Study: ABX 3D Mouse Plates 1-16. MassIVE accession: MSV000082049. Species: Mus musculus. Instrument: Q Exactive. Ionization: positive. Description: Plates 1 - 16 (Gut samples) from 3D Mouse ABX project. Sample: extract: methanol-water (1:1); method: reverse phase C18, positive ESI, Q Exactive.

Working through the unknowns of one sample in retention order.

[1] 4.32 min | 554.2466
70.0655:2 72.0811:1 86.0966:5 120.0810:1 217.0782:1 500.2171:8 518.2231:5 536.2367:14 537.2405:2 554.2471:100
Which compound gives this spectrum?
Neutral losses: H2O to 536.2367. Small ions: 120.0810 C8H10N+, 86.0966 C5H12N+, 72.0811 C4H10N+, 70.0655 C4H8N+.

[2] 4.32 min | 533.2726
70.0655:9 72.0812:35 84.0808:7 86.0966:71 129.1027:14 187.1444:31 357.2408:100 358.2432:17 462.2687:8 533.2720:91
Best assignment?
Neutral losses: C6H8O6 to 357.2408. Small ions: 86.0966 C5H12N+, 84.0808 C5H10N+, 72.0812 C4H10N+, 70.0655 C4H8N+.

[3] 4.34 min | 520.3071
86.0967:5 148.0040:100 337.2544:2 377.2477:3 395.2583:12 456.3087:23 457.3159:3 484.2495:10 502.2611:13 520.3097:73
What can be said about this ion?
C27H47NNaO5S+; most likely C27H47NO5S as [M+Na]+. No structure assigned.
Annotated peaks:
- 520.3097 C27H47NNaO5S+ (precursor)
- 456.3087 C26H43NNaO4+ (loss of CH4OS)
- 395.2583 C21H40NaO3S+
- 86.0967 C5H12N+
Structure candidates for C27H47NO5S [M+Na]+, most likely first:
- CC1CCC2(C)C(C1)CC(O)C1C2CCC2(C)C(C(C)CCC(=O)NCCS(=O)(=O)O)CCC12: 0.08
- CC(CCC(=O)NCCS(=O)(=O)O)C1CCC2C1(C)CCC1C3(C)CCCCC3CC(O)C12C: 0.07
- COC1CCC2(C)C(CCC3C2CCC2(C)C(C(C)CCC(=O)NCCS(=O)(=O)O)CCC32)C1 (in silico): 0.07
- CC(CCCC(=O)NCCS(=O)(=O)O)C1CCC2C3CCC4CC(O)CCC4(C)C3CCC12C (in silico): 0.04
- CC(CC(C)C1CCC2C3CCC4CC(O)CCC4(C)C3CCC12C)C(=O)NCCS(=O)(=O)O: 0.04
- something else: 0.70

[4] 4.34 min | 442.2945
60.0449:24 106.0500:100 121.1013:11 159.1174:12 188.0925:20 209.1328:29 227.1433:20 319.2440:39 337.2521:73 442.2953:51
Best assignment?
C27H40NO4+; most likely C27H43NO6 as [M+H-2H2O]+. No structure assigned. Class: Steroids and steroid derivatives.
Annotated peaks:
- 442.2953 C27H40NO4+ (precursor)
- 337.2521 C24H33O+
- 227.1433 C16H19O+
- 209.1328 C16H17+
- 188.0925 C8H14NO4+
- 159.1174 C12H15+
- 121.1013 C9H13+
- 106.0500 C3H8NO3+
- 60.0449 C2H6NO+
Structure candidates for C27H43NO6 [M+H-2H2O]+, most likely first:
- CC(CCC(=O)NC(CO)C(=O)O)C1CCC2=C3CCC4CC(O)CCC4(C)C3CC(O)C21C (in silico): 0.15
- something else: 0.85

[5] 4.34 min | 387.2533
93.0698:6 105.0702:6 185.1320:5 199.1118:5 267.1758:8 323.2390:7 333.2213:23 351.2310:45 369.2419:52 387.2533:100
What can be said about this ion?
[M+H]+ of C24H34O4; a weak lead is Bufalin, CC12CCC(O)CC1CCC1C2CCC2(C)C(c3ccc(=O)oc3)CCC12O or something close to it. Class: Steroids and steroid derivatives.
Annotated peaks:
- 387.2533 C24H35O4+ (precursor)
- 369.2419 C24H33O3+ (loss of H2O)
- 333.2213 C24H29O+ (loss of 3 H2O)
- 267.1758 C19H23O+
- 199.1118 C14H15O+
- 185.1320 C14H17+
- 105.0702 C8H9+
- 93.0698 C7H9+
Structure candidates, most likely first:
- Bufalin, CC12CCC(O)CC1CCC1C2CCC2(C)C(c3ccc(=O)oc3)CCC12O as [M+H]+: 0.38
- 12alpha-hydroxy-3-oxochola-4,6-dien-24-oate, CC(CCC(=O)O)C1CCC2C3C=CC4=CC(=O)CCC4(C)C3CC(O)C12C as [M+H]+: 0.14
- 3alpha,12alpha-Dihydroxy-6-oxo-5beta-chol-7-en-24-oic Acid, CC(CCC(=O)O)C1CCC2C3=CC(=O)C4CC(O)CCC4(C)C3CC(O)C21C as [M+H-H2O]+: 0.10
- something else: 0.38

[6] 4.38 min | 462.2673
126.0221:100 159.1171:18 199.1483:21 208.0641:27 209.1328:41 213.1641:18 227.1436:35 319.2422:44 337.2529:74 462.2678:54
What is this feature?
Best ion formula, uncertain: C26H40NO4S+.
Annotated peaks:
- 462.2678 C26H40NO4S+ (precursor)
- 337.2529 C24H33O+
- 319.2422 C24H31+
- 227.1436 C16H19O+
- 213.1641 C16H21+
- 209.1328 C16H17+
- 208.0641 C7H14NO4S+
- 199.1483 C15H19+
- 159.1171 C12H15+
- 126.0221 C2H8NO3S+

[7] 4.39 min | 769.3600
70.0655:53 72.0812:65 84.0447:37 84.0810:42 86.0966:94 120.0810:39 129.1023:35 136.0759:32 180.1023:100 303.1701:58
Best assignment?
Small ions: 136.0759 C8H10NO+, 120.0810 C8H10N+, 86.0966 C5H12N+, 84.0810 C5H10N+, 84.0447 C4H6NO+, 72.0812 C4H10N+, 70.0655 C4H8N+.

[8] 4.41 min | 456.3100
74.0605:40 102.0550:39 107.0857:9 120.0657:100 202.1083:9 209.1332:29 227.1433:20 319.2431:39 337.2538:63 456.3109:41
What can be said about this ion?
C28H42NO4+; most likely C28H45NO6 as [M+H-2H2O]+. No structure assigned. Class: Steroids and steroid derivatives.
Annotated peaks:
- 456.3109 C28H42NO4+ (precursor)
- 337.2538 C24H33O+
- 319.2431 C24H31+
- 227.1433 C16H19O+
- 209.1332 C16H17+
- 202.1083 C9H16NO4+
- 120.0657 C4H10NO3+
- 107.0857 C8H11+
- 102.0550 C4H8NO2+
- 74.0605 C3H8NO+

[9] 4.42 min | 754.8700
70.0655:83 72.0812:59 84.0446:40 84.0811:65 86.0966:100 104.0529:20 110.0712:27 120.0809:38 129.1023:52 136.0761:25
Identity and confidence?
Small ions: 136.0761 C8H10NO+, 120.0809 C8H10N+, 110.0712 C5H8N3+, 86.0966 C5H12N+, 84.0811 C5H10N+, 84.0446 C4H6NO+, 72.0812 C4H10N+, 70.0655 C4H8N+.

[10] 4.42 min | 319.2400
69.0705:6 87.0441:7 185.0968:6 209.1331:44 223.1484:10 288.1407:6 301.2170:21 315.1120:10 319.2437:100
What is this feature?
Small ions: 87.0441 C4H7O2+, 69.0705 C5H9+.

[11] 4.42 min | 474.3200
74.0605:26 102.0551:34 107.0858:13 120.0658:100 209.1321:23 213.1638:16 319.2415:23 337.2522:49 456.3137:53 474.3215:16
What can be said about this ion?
[M+H-2H2O]+ of C28H47NO7; best candidate, uncertain: Thr-CA, CC(O)C(NC(=O)CCC(C)C1CCC2C3C(O)CC4CC(O)CCC4(C)C3CC(O)C12C)C(=O)O. Class: Steroids and steroid derivatives.
Annotated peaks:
- 474.3215 C28H44NO5+ (precursor)
- 337.2522 C24H33O+
- 213.1638 C16H21+
- 209.1321 C16H17+
- 120.0658 C4H10NO3+
- 107.0858 C8H11+
- 102.0551 C4H8NO2+
- 74.0605 C3H8NO+
Structure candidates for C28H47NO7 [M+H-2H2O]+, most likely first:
- Thr-CA, CC(O)C(NC(=O)CCC(C)C1CCC2C3C(O)CC4CC(O)CCC4(C)C3CC(O)C12C)C(=O)O: 0.56
- CC(CCC(=O)NC(CCO)C(=O)O)C1CCC2C3C(O)CC4CC(O)CCC4(C)C3CC(O)C12C (in silico): 0.04
- something else: 0.40

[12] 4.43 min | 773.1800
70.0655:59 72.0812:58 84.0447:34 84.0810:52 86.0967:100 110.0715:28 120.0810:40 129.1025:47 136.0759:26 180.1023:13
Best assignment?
Small ions: 136.0759 C8H10NO+, 120.0810 C8H10N+, 110.0715 C5H8N3+, 86.0967 C5H12N+, 84.0810 C5H10N+, 84.0447 C4H6NO+, 72.0812 C4H10N+, 70.0655 C4H8N+.

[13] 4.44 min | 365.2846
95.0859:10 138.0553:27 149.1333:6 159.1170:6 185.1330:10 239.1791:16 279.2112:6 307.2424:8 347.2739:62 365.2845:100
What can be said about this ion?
Best ion formula, uncertain: C26H37O+. A better scan would help confirm this.
Annotated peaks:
- 365.2845 C26H37O+ (precursor)
- 347.2739 C26H35+ (loss of H2O)
- 307.2424 C23H31+ (loss of C3H6O)
- 279.2112 C21H27+ (loss of C5H10O)
- 239.1791 C18H23+
- 185.1330 C14H17+
- 159.1170 C12H15+
- 149.1333 C11H17+
- 95.0859 C7H11+
Structure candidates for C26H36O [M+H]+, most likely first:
- Cc1ccc(CC2CCC3C2CCC2C3CC=C3CC(O)CCC32C)cc1: 0.09
- C=CC(=CC=CC)C1=CCC2C3CC=C4CC(O)CCC4(C)C3CCC12C: 0.05
- C=CC=CC(=CC)C1=CCC2C3CC=C4CC(O)CCC4(C)C3CCC12C: 0.04
- something else: 0.82

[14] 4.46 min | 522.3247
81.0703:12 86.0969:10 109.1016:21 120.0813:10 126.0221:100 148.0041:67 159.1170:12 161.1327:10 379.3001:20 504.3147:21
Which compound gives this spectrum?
The ion is C29H48NO5S+. Class: Steroids and steroid derivatives. A better scan would help confirm this.
Annotated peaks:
- 504.3147 C29H46NO4S+ (loss of H2O)
- 379.3001 C27H39O+
- 161.1327 C12H17+
- 159.1170 C12H15+
- 126.0221 C2H8NO3S+
- 120.0813 C8H10N+
- 109.1016 C8H13+
- 86.0969 C5H12N+
- 81.0703 C6H9+

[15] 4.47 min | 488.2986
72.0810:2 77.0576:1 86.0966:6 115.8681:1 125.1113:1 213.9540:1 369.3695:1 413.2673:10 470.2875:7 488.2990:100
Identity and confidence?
[M+Na]+ of C26H43NO6; probably glycocholic acid, CC(CCC(=O)NCC(=O)O)C1CCC2C3C(O)CC4CC(O)CCC4(C)C3CC(O)C12C or a near isomer. Class: Steroids and steroid derivatives.
Annotated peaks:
- 488.2990 C26H43NNaO6+ (precursor)
- 470.2875 C26H41NNaO5+ (loss of H2O)
- 413.2673 C24H38NaO4+ (loss of C2H5NO2)
- 86.0966 C5H12N+
- 72.0810 C4H10N+
